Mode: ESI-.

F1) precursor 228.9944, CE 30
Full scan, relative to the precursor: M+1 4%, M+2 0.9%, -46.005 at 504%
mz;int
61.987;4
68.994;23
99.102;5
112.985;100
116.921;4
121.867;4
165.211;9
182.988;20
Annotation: Composition C4H3F6O4-; not identified further. This scan alone may not settle the call. RT = 539 s

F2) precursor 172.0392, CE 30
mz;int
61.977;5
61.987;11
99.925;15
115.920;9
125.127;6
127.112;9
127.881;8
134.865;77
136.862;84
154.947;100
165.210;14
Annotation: Reads as inorganic or metal-containing ion. Confidence 0.80. The spectrum may be mixed. RT = 540 s

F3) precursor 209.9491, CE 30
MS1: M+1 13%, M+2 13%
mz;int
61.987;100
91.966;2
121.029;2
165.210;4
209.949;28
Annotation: Reads as inorganic or metal-containing ion. This scan alone may not settle the call. Confidence 0.78. RT = 540 s

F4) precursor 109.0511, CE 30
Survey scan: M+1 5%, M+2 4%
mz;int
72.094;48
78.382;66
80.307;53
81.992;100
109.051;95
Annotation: Tentative composition C3H9O4-. This scan alone may not settle the call. Some main peaks are unassigned, so the spectrum may be mixed. RT = 541 s

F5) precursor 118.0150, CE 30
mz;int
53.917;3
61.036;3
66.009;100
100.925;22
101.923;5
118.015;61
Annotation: Composition C3H4NO4-; not identified further. This scan alone may not settle the call. The spectrum may be mixed. RT = 542 s

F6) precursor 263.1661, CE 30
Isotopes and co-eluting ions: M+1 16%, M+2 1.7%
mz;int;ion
85.943;3;
110.966;3;
132.143;4;
147.081;7;C10H11O-
148.077;4;
165.207;6;
168.161;3;
215.249;4;
219.176;31;C15H23O- (loss of CO2)
235.171;4;C15H23O2- (loss of CO)
243.173;4;
254.278;4;
263.166;100;C16H23O3- precursor
Annotation: Tentative composition C16H23O3-. This scan alone may not settle the call. Confidence 0.86. RT = 543 s

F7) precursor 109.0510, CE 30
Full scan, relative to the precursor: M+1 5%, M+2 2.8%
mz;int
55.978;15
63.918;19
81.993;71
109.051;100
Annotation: Tentative composition C3H9O4-. This scan alone may not settle the call. Some main peaks are unassigned, so the spectrum may be mixed. RT = 549 s

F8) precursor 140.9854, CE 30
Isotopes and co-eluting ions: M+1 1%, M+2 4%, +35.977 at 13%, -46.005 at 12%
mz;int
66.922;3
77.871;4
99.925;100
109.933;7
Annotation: Reads as inorganic or metal-containing ion. Confidence 0.65. RT = 549 s

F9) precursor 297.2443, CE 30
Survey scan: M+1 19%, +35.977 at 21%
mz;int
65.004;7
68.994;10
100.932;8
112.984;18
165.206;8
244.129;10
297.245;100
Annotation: Tentative composition C18H33O3-. This scan alone may not settle the call. RT = 552 s

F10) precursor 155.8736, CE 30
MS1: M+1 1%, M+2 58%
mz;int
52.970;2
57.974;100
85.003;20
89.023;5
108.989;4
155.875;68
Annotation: Reads as inorganic or metal-containing ion. This scan alone may not settle the call. Confidence 0.78. RT = 554 s

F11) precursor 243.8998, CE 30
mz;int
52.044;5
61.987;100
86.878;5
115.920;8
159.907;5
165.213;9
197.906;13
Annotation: Reads as inorganic or metal-containing ion. This scan alone may not settle the call. Confidence 0.78. RT = 556 s

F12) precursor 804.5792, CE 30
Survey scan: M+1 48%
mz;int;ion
78.958;8;
165.206;7;
197.863;4;
208.952;4;
253.218;5;C16H29O2-
255.234;74;C16H31O2-
281.250;100;C18H33O2-
282.254;5;
341.422;4;
432.093;4;
476.334;4;
478.484;5;
616.649;4;
660.768;6;
Annotation: Probably PC 34:1, C42H82NO8P, as [M+HCOO]-. Confidence 0.88. RT = 557 s

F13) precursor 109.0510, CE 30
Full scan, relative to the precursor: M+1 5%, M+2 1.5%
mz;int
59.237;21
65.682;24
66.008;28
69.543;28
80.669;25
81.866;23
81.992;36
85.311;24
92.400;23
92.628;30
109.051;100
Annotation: Tentative composition C3H9O4-. This scan alone may not settle the call. Some main peaks are unassigned, so the spectrum may be mixed. RT = 557 s

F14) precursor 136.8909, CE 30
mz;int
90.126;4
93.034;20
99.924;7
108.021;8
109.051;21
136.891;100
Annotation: No confident match or formula. The spectrum may be mixed. RT = 557 s

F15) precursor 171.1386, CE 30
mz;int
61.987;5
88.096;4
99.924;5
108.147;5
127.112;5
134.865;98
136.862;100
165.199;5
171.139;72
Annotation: Reads as inorganic or metal-containing ion. Confidence 0.80. The spectrum may be mixed. RT = 560 s

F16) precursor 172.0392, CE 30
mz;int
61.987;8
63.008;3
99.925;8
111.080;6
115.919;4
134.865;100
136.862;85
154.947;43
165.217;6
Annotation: Reads as inorganic or metal-containing ion. Confidence 0.80. The spectrum may be mixed. RT = 560 s

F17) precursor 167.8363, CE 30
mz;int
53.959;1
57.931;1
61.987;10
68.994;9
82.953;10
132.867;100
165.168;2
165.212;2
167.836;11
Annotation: Reads as inorganic or metal-containing ion. Confidence 0.80. RT = 562 s

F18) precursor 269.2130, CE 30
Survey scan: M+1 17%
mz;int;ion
71.049;10;
165.215;14;
225.223;40;C15H29O- (loss of CO2)
251.203;13;C16H27O2- (loss of H2O)
269.213;100;C16H29O3- precursor
Annotation: Tentative composition C16H29O3-. Confidence 0.82. RT = 563 s.
Ranked candidates for C16H30O3 [M-H]-: 14-oxohexadecanoic acid, CCC(=O)CCCCCCCCCCCCC(=O)O, p=0.24 | 16-oxohexadecanoic acid, O=CCCCCCCCCCCCCCCC(=O)O, p=0.07 | other, p=0.69

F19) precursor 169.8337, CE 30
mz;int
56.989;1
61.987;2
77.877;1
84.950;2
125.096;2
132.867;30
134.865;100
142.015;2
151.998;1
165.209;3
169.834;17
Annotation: Reads as inorganic or metal-containing ion. Confidence 0.80. RT = 563 s

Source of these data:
Organism or sample type: Homo sapiens
Mass spectrometer: Thermo Q Exactive Orbitrap
Run details: strain: 5637 bladder cancer cell line; material: cultured cells; method: negative mode, reversed phase; treatment: normoxia (control); time: 24 h; sample source: 5637 cells
Dataset: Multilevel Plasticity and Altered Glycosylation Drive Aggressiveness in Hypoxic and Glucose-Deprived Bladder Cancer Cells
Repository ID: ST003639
